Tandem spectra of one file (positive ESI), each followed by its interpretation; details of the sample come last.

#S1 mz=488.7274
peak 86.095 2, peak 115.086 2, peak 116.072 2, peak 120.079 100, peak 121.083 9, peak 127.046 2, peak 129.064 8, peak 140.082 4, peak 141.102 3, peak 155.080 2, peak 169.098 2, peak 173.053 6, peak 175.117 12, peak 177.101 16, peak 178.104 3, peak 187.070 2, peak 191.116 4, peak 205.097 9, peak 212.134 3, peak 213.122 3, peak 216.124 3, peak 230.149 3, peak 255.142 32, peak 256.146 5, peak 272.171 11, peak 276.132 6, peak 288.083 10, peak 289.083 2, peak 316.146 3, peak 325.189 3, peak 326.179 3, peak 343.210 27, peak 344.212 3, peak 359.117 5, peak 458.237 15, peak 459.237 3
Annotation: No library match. No formula scored well. By mass alone: 129.064 C5H9N2O2+, 120.079 C8H10N+. Eluted at 2.6 min.

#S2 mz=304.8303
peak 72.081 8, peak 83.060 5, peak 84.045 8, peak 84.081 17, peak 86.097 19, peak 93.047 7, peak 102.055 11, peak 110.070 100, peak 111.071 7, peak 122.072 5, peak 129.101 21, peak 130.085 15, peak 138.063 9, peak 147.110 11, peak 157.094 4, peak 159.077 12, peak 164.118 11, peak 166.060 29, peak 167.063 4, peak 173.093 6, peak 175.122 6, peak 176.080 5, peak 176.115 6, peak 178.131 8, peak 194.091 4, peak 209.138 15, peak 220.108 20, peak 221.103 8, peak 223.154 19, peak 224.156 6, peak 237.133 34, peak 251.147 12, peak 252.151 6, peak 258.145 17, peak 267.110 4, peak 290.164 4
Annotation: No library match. No formula scored well. By mass alone: 102.055 C4H8NO2+, 86.097 C5H12N+, 84.081 C5H10N+, 84.045 C4H6NO+. Eluted at 2.5 min.

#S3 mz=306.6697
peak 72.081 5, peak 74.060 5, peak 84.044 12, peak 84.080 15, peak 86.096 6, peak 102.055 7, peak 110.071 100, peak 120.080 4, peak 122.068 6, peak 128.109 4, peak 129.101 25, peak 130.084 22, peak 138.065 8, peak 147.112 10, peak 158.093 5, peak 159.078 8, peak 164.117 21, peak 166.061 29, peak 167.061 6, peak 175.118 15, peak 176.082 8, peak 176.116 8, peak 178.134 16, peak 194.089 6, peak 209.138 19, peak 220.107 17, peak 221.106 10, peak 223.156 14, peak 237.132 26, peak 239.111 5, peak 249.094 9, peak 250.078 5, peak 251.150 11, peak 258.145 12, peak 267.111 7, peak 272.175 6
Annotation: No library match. No formula scored well. By mass alone: 102.055 C4H8NO2+, 86.096 C5H12N+, 84.080 C5H10N+, 84.044 C4H6NO+, 72.081 C4H10N+. Eluted at 2.5 min.

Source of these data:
Source: Mus musculus
MS platform: impact
Method: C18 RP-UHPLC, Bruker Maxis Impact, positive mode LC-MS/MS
